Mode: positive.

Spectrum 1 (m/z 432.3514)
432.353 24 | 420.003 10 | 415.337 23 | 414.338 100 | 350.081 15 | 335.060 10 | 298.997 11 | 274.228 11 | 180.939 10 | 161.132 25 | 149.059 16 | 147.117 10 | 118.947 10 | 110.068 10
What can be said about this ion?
The ion is C27H46NO3+. This scan alone may not settle the call. Estimated probability 0.93. Elutes at 4.0 min.
Peak assignments: 147.117: C11H15+; 149.059: C9H9O2+; 161.132: C12H17+; 414.338: C27H44NO2+ (loss of H2O)

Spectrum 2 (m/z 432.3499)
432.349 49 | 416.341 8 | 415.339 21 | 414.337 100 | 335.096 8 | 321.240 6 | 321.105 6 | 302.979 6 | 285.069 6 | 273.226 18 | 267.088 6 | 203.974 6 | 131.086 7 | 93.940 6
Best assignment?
Tentative composition C27H46NO3+. Estimated probability 0.67. Elutes at 4.0 min.
Peak assignments: 131.086: C10H11+; 321.240: C20H33O3+; 414.337: C27H44NO2+ (loss of H2O); 432.349: C27H46NO3+ (precursor)

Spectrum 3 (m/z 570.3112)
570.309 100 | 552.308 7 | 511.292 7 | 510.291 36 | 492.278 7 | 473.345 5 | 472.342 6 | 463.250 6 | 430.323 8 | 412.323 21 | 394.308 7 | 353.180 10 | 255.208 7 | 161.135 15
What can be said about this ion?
C29H48NO8S+; most likely C29H47NO8S as [M+H]+. No structure assigned. Likely class: Steroids and steroid derivatives. Estimated probability 0.85. Elutes at 3.6 min.
Peak assignments: 161.135: C9H21S+; 353.180: C19H29O4S+; 463.250: C26H39O5S+; 472.342: C29H46NO4+ (loss of H2O4S); 492.278: C27H42NO5S+ (loss of C2H6O3); 510.291: C27H44NO6S+ (loss of C2H4O2); 570.309: C29H48NO8S+ (precursor)

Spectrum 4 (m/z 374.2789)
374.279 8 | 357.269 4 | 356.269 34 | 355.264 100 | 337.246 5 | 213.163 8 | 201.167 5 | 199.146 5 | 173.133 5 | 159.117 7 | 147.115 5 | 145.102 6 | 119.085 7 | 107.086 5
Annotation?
By mass alone: 159.117 C12H15+, 145.102 C11H13+, 107.086 C8H11+. Candidate ion formulas, none certain: C22H36N3O2+, score 0.48. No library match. Elutes at 3.9 min.

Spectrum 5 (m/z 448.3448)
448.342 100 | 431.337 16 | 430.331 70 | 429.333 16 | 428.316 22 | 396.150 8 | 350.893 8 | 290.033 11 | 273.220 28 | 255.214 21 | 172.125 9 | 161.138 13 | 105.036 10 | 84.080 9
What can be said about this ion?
Tentative composition C27H46NO4+. Elutes at 3.5 min.

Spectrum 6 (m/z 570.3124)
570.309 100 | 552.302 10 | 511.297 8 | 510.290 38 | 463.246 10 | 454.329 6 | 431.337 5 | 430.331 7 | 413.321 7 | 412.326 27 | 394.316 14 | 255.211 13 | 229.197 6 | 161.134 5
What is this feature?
Tentative composition C29H48NO8S+. This scan alone may not settle the call. Estimated probability 0.76. Elutes at 3.8 min.
Peak assignments: 255.211: C19H27+; 430.331: C27H44NO3+; 510.290: C27H44NO6S+ (loss of C2H4O2); 552.302: C29H46NO7S+ (loss of H2O); 570.309: C29H48NO8S+ (precursor)

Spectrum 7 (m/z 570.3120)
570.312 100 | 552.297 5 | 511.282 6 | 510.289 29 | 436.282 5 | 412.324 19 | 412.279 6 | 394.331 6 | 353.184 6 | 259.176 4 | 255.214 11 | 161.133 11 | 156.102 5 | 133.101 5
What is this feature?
C29H48NO8S+; most likely C29H47NO8S as [M+H]+. No structure assigned. Likely class: Steroids and steroid derivatives. This scan alone may not settle the call. Estimated probability 0.83. Elutes at 3.6 min.
Peak assignments: 133.101: C10H13+; 156.102: C8H14NO2+; 161.133: C12H17+; 255.214: C16H31S+; 394.331: C24H44NO3+; 510.289: C27H44NO6S+ (loss of C2H4O2); 552.297: C29H46NO7S+ (loss of H2O); 570.312: C29H48NO8S+ (precursor)

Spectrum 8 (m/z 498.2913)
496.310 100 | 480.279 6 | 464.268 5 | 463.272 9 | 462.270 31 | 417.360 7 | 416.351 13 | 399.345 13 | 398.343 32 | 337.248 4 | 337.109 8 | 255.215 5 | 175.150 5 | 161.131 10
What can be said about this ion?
Tentative composition C26H44NO6S+. This scan alone may not settle the call. Some main peaks are unassigned, so the spectrum may be mixed. Elutes at 3.8 min.

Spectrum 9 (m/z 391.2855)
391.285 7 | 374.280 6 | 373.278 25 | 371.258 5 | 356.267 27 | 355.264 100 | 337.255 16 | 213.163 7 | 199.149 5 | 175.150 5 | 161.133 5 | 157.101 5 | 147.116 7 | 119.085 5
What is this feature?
Likely cholic acid, CC(CCC(=O)O)C1CCC2C3C(O)CC4CC(O)CCC4(C)C3CC(O)C12C or a close isomer (C24H40O5, [M+H-H2O]+). Likely class: Steroids and steroid derivatives. Estimated probability 0.74. Elutes at 3.9 min.
Chance of each structure: cholic acid, CC(CCC(=O)O)C1CCC2C3C(O)CC4CC(O)CCC4(C)C3CC(O)C12C as [M+H-H2O]+: 0.35; CC(CCC(=O)O)C1CCC2C3CCC4CC(O)CCC4(C)C34OC4CC12C as [M+H]+: 0.04; 3beta-Hydroxy-11-oxo-5beta-cholan-24-oic Acid, CC(CCC(=O)O)C1CCC2C3CCC4CC(O)CCC4(C)C3C(=O)CC12C as [M+H]+: 0.04; CC(CCC(=O)O)C1CCC2C3C(O)CC4CC(O)CCC4(C)C3C(O)CC12C as [M+H-H2O]+: 0.04; 3alpha,12alpha,15alpha-Trihydroxy-5beta-cholan-24-oic Acid, CC(CCC(=O)O)C1CC(O)C2C3CCC4CC(O)CCC4(C)C3CC(O)C12C as [M+H-H2O]+: 0.04; not listed: 0.49
Peak assignments: 119.085: C9H11+; 147.116: C11H15+; 157.101: C12H13+; 161.133: C12H17+; 199.149: C15H19+; 213.163: C16H21+; 337.255: C24H33O+ (loss of 3 H2O); 355.264: C24H35O2+ (loss of 2 H2O); 391.285: C24H39O4+ (precursor)

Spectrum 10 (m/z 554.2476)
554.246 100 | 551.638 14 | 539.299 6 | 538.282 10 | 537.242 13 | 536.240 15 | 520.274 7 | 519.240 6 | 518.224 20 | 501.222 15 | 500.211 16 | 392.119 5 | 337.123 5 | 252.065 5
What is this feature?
Precursor loses H2O to 536.240, 2 H2O to 518.224. Candidate ion formulas, none certain: C27H37N3NaO8+, score 0.23; C30H34F2N3O5+, score 0.17; C27H35F3N3O6+, score 0.11. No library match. Elutes at 3.7 min.

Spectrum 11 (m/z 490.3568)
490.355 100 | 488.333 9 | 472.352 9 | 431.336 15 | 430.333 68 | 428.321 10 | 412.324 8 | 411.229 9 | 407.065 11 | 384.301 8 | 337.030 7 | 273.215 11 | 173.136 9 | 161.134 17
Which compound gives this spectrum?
Tentative composition C29H48NO5+. This scan alone may not settle the call. Estimated probability 0.89. Elutes at 4.0 min.
Peak assignments: 161.134: C12H17+; 412.324: C27H42NO2+ (loss of C2H6O3); 430.333: C27H44NO3+ (loss of C2H4O2); 490.355: C29H48NO5+ (precursor)

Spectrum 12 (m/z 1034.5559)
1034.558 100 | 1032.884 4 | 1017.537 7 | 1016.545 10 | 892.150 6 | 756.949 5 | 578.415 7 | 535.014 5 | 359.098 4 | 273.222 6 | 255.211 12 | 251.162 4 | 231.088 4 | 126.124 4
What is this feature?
Likely Tomatine, CC1CCC2(NC1)OC1CC3C4CCC5CC(OC6OC(CO)C(OC7OC(CO)C(O)C(OC8OCC(O)C(O)C8O)C7OC7OC(CO)C(O)C(O)C7O)C(O)C6O)CCC5(C)C4CCC3(C)C1C2C or a close isomer (C50H83NO21, [M+H]+). Elutes at 3.5 min.

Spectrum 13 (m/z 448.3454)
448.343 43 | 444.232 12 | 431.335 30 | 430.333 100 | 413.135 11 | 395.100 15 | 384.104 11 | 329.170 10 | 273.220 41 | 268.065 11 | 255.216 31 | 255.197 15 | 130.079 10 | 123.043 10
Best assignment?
The ion is C27H46NO4+. This scan alone may not settle the call. Estimated probability 0.93. Elutes at 3.5 min.
Peak assignments: 123.043: C7H7O2+; 255.197: C15H27O3+; 273.220: C19H29O+; 430.333: C27H44NO3+ (loss of H2O); 448.343: C27H46NO4+ (precursor)

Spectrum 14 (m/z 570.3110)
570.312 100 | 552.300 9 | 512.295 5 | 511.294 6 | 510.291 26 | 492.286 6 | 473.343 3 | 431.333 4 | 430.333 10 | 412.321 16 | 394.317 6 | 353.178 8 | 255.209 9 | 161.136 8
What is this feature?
C29H48NO8S+; most likely C29H47NO8S as [M+H]+. No structure assigned. Likely class: Steroids and steroid derivatives. Estimated probability 0.85. Elutes at 3.6 min.
Peak assignments: 161.136: C9H21S+; 255.209: C19H27+; 353.178: C19H29O4S+; 510.291: C27H44NO6S+ (loss of C2H4O2); 552.300: C29H46NO7S+ (loss of H2O); 570.312: C29H48NO8S+ (precursor)

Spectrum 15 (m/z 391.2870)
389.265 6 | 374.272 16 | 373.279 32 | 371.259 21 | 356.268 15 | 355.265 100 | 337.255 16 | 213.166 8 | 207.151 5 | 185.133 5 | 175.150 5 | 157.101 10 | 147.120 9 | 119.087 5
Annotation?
C24H39O4+; most likely C24H38O4 as [M+H]+. No structure assigned. Likely class: Steroids and steroid derivatives. Estimated probability 0.80. Elutes at 3.9 min.
Peak assignments: 157.101: C12H13+; 185.133: C14H17+; 337.255: C24H33O+ (loss of 3 H2O); 355.265: C24H35O2+ (loss of 2 H2O)

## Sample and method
Organism: Homo sapiens
Instrument: impact
Study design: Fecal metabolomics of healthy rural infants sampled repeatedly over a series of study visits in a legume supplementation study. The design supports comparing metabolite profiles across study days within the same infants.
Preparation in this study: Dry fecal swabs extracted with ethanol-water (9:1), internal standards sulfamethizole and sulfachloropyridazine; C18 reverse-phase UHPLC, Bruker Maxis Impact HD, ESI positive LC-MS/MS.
Sample metadata: time: day 12; material: feces; extract: ethanol-water (9:1); clinical group: healthy; method: C18 reverse phase, ESI positive, Maxis Impact HD
Data set: Malawi Legume Study
Accession: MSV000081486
